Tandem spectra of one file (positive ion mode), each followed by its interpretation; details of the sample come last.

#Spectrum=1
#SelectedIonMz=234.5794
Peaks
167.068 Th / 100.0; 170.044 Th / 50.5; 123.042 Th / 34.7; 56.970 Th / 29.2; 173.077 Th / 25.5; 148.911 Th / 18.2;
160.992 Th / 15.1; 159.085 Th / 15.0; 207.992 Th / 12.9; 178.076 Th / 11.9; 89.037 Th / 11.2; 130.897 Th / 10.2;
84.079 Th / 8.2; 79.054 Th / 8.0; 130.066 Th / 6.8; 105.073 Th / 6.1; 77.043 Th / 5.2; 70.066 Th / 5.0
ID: No confident match or formula. tR 9.8 min.

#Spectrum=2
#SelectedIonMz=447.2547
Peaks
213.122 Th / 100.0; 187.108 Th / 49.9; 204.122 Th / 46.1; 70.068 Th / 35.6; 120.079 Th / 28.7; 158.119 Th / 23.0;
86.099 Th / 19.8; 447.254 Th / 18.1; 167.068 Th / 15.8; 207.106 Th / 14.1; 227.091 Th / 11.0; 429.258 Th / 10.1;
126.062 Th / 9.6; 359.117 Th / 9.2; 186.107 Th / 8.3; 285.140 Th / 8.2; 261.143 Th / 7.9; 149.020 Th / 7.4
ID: Low-mass fragments fit 158.119 C8H16NO2+. tR 9.8 min.

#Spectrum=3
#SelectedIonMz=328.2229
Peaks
144.102 Th / 100.0 C7H14NO2+; 70.067 Th / 37.3; 215.139 Th / 32.9 C10H19N2O3+; 311.158 Th / 32.0; 86.099 Th / 25.6; 170.082 Th / 20.7 C8H12NO3+;
183.068 Th / 8.9; 143.061 Th / 8.7 C9H7N2+; 154.069 Th / 8.2; 120.081 Th / 8.0 C8H10N+; 157.132 Th / 7.9; 282.116 Th / 7.8;
265.041 Th / 7.5; 155.071 Th / 7.0 C8H11O3+; 130.065 Th / 6.8 C9H8N+; 282.182 Th / 6.1 C14H24N3O3+; 72.082 Th / 5.3; 154.060 Th / 4.9 C6H8N3O2+
ID: Likely formula C16H29N3O4 ([M+H]+, ion C16H30N3O4+). Confidence 0.77. tR 9.8 min.

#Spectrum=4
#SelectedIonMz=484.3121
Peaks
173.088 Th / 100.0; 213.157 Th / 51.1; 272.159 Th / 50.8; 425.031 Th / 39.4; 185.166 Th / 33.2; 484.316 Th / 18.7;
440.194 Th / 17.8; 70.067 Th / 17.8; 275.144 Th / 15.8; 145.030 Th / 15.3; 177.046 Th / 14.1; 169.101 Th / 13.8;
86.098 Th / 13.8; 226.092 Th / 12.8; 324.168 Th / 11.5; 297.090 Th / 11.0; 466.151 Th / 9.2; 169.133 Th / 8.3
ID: Tentative composition C23H42N5O6+. tR 9.8 min.

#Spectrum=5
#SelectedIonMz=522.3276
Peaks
213.124 Th / 100.0 C10H17N2O3+; 197.127 Th / 29.9; 486.217 Th / 20.9; 70.069 Th / 17.6; 312.188 Th / 17.4 C10H26N5O6+; 215.138 Th / 17.0;
504.243 Th / 16.0; 343.165 Th / 14.3; 116.070 Th / 12.5; 169.128 Th / 12.3; 310.211 Th / 11.5; 360.185 Th / 11.3 C23H24N2O2+•;
169.138 Th / 11.2; 451.253 Th / 10.1 C22H35N4O6+; 211.144 Th / 9.9 C11H19N2O2+; 295.143 Th / 9.7; 183.151 Th / 8.9; 438.244 Th / 8.7
ID: Tentative composition C26H44N5O6+. Confidence 0.57. tR 9.8 min.
Chance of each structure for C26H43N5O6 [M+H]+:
- CC(C)CC(N)C(=O)N1CCCC1C(=O)NC(C(=O)N1CCCC1C(=O)N1CCCC1C(=O)O)C(C)C (0.38)
- none of these (0.62)

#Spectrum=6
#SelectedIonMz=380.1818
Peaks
187.108 Th / 100.0 C8H15N2O3+; 72.082 Th / 37.5; 120.081 Th / 32.9 C8H10N+; 215.103 Th / 20.0 C9H15N2O4+; 380.179 Th / 19.3 C18H26N3O6+ precursor; 283.133 Th / 18.1 C16H17N3O2+•;
166.086 Th / 16.8 C9H12NO2+; 142.086 Th / 12.8 C7H12NO2+; 128.068 Th / 8.6; 219.152 Th / 7.7; 170.080 Th / 5.7 C8H12NO3+; 250.100 Th / 5.5;
344.150 Th / 5.4; 129.072 Th / 5.0; 96.085 Th / 4.6; 170.097 Th / 4.6 C12H12N+; 74.026 Th / 4.5; 127.081 Th / 4.3
ID: [M+H]+ of C18H25N3O6; a weak lead is Asp-Val-Phe, CC(C)C(NC(=O)C(N)CC(=O)O)C(=O)NC(Cc1ccccc1)C(=O)O or something close to it. Class: Polypeptides. Confidence 0.63. tR 9.9 min.
Chance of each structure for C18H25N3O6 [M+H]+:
- Asp-Val-Phe, CC(C)C(NC(=O)C(N)CC(=O)O)C(=O)NC(Cc1ccccc1)C(=O)O (0.63)
- none of these (0.37)

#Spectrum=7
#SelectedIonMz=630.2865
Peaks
263.139 Th / 100.0 C14H19N2O3+; 630.294 Th / 42.5 C29H40N7O9+ precursor; 368.159 Th / 39.7; 240.096 Th / 16.5; 373.184 Th / 10.6; 70.069 Th / 7.4;
391.195 Th / 7.3; 257.121 Th / 7.0; 212.098 Th / 6.1; 613.262 Th / 5.7 C29H37N6O9+; 222.087 Th / 5.5 C10H12N3O3+; 351.134 Th / 4.7 C20H19N2O4+;
223.075 Th / 4.7 C15H11O2+; 515.223 Th / 4.5 C24H31N6O7+; 84.047 Th / 4.5; 374.171 Th / 4.5; 166.086 Th / 4.2 C9H12NO2+; 273.116 Th / 4.2
ID: Likely formula C29H39N7O9 ([M+H]+, ion C29H40N7O9+). This scan alone may not settle the call. Confidence 0.79. tR 9.9 min.
Chance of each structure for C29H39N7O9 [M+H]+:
- NC(=O)CCC(NC(=O)C1CCC(=O)N1)C(=O)NC(CCC(N)=O)C(=O)NC(Cc1ccccc1)C(=O)N1CCCC1C(=O)O (in silico) (0.15)
- none of these (0.85)

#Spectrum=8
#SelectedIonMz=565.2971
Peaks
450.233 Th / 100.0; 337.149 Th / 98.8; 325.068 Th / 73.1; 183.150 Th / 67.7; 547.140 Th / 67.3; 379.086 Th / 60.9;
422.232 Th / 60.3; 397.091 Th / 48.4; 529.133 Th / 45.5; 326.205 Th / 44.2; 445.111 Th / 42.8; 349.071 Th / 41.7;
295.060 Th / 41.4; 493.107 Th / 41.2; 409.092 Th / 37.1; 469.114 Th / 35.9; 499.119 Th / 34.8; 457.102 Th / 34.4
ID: Tentative composition C26H41N6O8+. This spectrum alone may not be enough to confirm it. tR 9.9 min.

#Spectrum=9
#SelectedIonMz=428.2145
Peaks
120.079 Th / 100.0; 219.146 Th / 75.6; 247.147 Th / 30.2 C19H19+; 244.130 Th / 21.1 C10H18N3O4+; 70.066 Th / 17.6; 84.044 Th / 12.7 C4H6NO+;
72.081 Th / 12.1 C4H10N+; 272.090 Th / 11.5 C15H14NO4+; 428.216 Th / 11.2 C23H30N3O5+ precursor; 182.084 Th / 10.9 C12H10N2+•; 227.100 Th / 10.5; 169.140 Th / 10.0;
238.084 Th / 9.5; 215.133 Th / 9.1; 129.074 Th / 7.0; 182.071 Th / 6.2 C11H8N3+; 216.143 Th / 6.2; 331.140 Th / 5.6
ID: Tentative composition C23H30N3O5+. This scan alone may not settle the call. Confidence 0.76. tR 9.9 min.
Chance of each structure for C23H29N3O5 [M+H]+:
- Phe-Val-Tyr, CC(C)C(NC(=O)C(N)Cc1ccccc1)C(=O)NC(Cc1ccc(O)cc1)C(=O)O (0.21)
- Val-Phe-Tyr, CC(C)C(N)C(=O)NC(Cc1ccccc1)C(=O)NC(Cc1ccc(O)cc1)C(=O)O (0.10)
- Phe-Tyr-Val, CC(C)C(NC(=O)C(Cc1ccc(O)cc1)NC(=O)C(N)Cc1ccccc1)C(=O)O (0.03)
- none of these (0.66)

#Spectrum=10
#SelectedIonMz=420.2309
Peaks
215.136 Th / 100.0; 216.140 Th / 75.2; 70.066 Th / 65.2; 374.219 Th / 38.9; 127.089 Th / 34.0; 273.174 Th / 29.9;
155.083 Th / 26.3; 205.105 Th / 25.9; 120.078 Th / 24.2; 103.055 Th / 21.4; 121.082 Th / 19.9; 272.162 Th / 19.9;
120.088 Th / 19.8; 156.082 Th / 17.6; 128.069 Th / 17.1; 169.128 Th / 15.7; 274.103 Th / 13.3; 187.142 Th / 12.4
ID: Low-mass fragments fit 103.055 C8H7+, 70.066 C4H8N+. Often a marker: 70.066 (proline immonium); isomers are possible. tR 9.9 min.

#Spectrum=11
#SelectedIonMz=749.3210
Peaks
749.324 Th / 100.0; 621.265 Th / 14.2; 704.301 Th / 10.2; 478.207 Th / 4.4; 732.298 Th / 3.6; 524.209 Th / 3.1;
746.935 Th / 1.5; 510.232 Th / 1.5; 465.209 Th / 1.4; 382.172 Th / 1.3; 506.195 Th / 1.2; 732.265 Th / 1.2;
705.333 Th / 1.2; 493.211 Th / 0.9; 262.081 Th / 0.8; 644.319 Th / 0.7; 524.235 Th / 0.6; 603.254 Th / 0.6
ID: Candidate ion formulas, none certain: C39H49N4O9S+ (score 0.14, explains 91%). Losses from the precursor: NH3 to 732.298, CH3NO to 704.301. tR 9.9 min.

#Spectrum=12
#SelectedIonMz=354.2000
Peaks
354.200 Th / 100.0 C15H29N3NaO5+ precursor; 241.116 Th / 25.4 C9H18N2NaO4+; 128.030 Th / 10.2; 324.191 Th / 9.3 C14H27N3NaO4+; 308.207 Th / 7.6; 120.079 Th / 7.1 C6H11NNa+;
211.098 Th / 6.2; 222.161 Th / 5.1; 208.093 Th / 5.0; 196.073 Th / 4.8; 308.132 Th / 4.5; 306.134 Th / 4.5;
154.087 Th / 4.3 C8H12NO2+; 91.057 Th / 4.1; 152.040 Th / 3.2; 336.227 Th / 3.2; 308.153 Th / 3.0; 126.050 Th / 2.9
ID: [M+Na]+ of C15H29N3O5; a weak lead is Ser-Ile-Leu, CCC(C)C(NC(=O)C(N)CO)C(=O)NC(CC(C)C)C(=O)O or something close to it. Class: Carboxylic acids and derivatives. This ion alone may not settle the call. Confidence 0.50. tR 10.0 min.

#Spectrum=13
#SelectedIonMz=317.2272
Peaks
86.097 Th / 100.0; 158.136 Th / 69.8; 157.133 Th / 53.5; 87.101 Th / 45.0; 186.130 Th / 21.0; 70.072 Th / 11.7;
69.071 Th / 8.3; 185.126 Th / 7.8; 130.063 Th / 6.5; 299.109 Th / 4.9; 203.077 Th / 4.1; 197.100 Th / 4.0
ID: Low-mass fragments fit 86.097 C5H12N+, 69.071 C5H9+. Often a marker: 86.097 (leucine or isoleucine immonium); isomers are possible. tR 10.0 min.

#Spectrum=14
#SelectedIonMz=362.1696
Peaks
362.169 Th / 100.0 C16H25N3NaO5+ precursor; 263.140 Th / 49.9 C14H19N2O3+; 70.067 Th / 34.4; 169.134 Th / 13.7 C9H17N2O+; 265.115 Th / 12.2 C11H18N2NaO4+; 138.055 Th / 11.3 C7H8NO2+;
197.127 Th / 5.7; 219.112 Th / 3.8 C12H15N2O2+; 120.083 Th / 3.5; 247.100 Th / 3.4; 72.084 Th / 2.4; 247.115 Th / 2.4;
217.132 Th / 2.3; 166.087 Th / 2.1 C9H12NO2+
ID: [M+Na]+ of C16H25N3O5; a weak lead is CCC(C)C(NC(=O)C1CCC(=O)N1)C(=O)N1CCCC1C(=O)O or something close to it. This ion alone may not settle the call. Confidence 0.55. tR 10.0 min.

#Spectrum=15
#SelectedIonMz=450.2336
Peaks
226.115 Th / 100.0 C5H16N5O5+; 70.067 Th / 22.9; 197.130 Th / 7.8 C10H17N2O2+
ID: Tentative composition C21H32N5O6+. Confidence 0.62. tR 10.0 min.

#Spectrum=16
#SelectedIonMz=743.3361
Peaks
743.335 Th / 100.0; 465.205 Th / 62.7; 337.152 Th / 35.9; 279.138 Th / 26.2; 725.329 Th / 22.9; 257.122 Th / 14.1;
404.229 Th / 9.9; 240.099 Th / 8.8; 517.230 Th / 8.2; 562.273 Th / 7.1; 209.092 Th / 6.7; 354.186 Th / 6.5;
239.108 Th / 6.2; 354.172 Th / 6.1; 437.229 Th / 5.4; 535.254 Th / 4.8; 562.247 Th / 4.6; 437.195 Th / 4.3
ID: Candidate ion formulas, none certain: C38H51N2O13+ (score 0.10, explains 97%). Losses from the precursor: H2O to 725.329. tR 10.0 min.

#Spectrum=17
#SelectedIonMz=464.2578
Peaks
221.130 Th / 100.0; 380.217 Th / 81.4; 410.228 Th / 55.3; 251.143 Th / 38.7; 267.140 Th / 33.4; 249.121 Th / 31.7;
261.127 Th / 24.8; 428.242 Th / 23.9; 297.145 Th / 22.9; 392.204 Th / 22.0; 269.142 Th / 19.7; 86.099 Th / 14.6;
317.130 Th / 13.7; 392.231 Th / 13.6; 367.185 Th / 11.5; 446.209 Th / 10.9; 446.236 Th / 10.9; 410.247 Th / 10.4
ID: Losses from the precursor: 3 H2O to 410.228. tR 10.0 min.

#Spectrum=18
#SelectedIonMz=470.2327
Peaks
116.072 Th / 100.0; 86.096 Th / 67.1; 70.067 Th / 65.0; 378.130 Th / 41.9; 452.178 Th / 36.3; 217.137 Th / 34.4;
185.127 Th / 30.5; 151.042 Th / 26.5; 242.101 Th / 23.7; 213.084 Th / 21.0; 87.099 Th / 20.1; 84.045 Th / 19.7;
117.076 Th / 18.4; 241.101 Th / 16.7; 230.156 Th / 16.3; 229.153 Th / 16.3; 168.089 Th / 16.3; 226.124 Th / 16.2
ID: Composition C21H33N4O8+; not identified further. The selected precursor is its M+1 isotope peak. Confidence 0.93. tR 10.0 min.

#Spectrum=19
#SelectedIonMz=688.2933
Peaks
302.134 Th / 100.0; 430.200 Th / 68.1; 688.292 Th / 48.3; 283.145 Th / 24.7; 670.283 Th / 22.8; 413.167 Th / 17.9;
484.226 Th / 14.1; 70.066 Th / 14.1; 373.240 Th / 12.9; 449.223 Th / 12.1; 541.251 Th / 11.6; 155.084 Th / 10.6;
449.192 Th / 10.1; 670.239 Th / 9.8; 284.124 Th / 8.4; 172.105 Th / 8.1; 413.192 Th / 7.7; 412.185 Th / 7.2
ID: Candidate ion formulas, none certain: C33H47NNaO13+ (score 0.11, explains 92%). Losses from the precursor: H2O to 670.283. Low-mass fragments fit 70.066 C4H8N+. tR 10.0 min.

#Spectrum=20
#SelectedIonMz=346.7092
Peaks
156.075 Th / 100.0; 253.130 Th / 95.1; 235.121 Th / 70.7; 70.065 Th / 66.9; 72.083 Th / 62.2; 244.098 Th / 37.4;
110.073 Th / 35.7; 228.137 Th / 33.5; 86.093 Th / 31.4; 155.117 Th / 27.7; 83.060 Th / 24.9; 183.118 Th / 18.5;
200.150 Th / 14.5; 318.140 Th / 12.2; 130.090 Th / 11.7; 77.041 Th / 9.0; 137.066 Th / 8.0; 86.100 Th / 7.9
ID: Low-mass fragments fit 83.060 C4H7N2+, 70.065 C4H8N+. Often a marker: 70.065 (proline immonium); isomers are possible. tR 10.1 min.

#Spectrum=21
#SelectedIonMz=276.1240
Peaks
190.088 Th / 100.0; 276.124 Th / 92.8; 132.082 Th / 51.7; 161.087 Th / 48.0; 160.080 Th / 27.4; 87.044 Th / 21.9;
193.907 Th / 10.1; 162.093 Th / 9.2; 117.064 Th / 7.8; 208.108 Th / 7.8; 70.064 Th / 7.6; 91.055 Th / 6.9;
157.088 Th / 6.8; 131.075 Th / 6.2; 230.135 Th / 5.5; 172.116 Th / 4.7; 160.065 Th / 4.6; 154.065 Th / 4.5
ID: Tentative composition C15H18NO4+. Possibly formed in the source. tR 10.1 min.

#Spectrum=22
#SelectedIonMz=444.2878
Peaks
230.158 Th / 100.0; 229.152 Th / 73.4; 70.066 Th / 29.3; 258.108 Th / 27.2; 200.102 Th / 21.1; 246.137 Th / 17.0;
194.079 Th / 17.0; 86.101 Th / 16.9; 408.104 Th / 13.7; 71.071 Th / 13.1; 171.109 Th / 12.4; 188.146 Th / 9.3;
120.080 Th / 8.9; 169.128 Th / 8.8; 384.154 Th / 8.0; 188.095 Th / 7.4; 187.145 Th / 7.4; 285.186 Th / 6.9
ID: Tentative composition C21H39N4O6+. The selected precursor is its M+1 isotope peak. tR 10.1 min.

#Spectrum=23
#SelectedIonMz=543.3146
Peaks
203.103 Th / 100.0; 200.140 Th / 97.2 C9H18N3O2+; 497.159 Th / 57.7; 228.139 Th / 51.9 C15H18NO+; 324.187 Th / 46.6 C11H26N5O6+; 86.098 Th / 45.4 C5H12N+;
183.111 Th / 40.8 C7H13N5O+•; 341.229 Th / 39.9; 362.157 Th / 38.3 C14H24N3O8+; 315.119 Th / 38.3 C13H19N2O7+; 70.069 Th / 33.7; 525.220 Th / 29.7;
341.213 Th / 29.2; 116.072 Th / 26.3; 362.178 Th / 24.6 C14H26N4O7+•; 296.088 Th / 19.8 C12H14N3O6+; 239.108 Th / 17.8 C16H15O2+; 235.118 Th / 17.6
ID: Likely formula C24H42N6O8 ([M+H]+, ion C24H43N6O8+). This scan alone may not settle the call. Confidence 0.79. tR 10.1 min.

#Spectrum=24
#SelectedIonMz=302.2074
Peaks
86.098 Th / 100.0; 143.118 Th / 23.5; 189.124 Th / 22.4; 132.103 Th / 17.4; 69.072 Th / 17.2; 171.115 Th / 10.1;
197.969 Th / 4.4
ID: Composition C14H28N3O4+; not identified further. This scan alone may not settle the call. Much of the strong signal is not assigned to this ion. tR 10.1 min.

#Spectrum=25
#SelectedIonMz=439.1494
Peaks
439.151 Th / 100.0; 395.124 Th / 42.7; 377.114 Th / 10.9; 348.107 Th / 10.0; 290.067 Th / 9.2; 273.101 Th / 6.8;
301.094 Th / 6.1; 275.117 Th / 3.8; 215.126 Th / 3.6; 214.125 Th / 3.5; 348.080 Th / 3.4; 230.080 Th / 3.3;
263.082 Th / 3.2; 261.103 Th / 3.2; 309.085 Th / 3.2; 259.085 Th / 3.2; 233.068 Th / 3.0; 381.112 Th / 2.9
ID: Candidate ion formulas, none certain: C23H23N2O7+ (score 0.26, explains 88%). tR 10.1 min.

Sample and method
Source given for the study: vinegar
MS platform: Agilent 5977B,  TripleTOF5600
Material: commercial vinegar
Study: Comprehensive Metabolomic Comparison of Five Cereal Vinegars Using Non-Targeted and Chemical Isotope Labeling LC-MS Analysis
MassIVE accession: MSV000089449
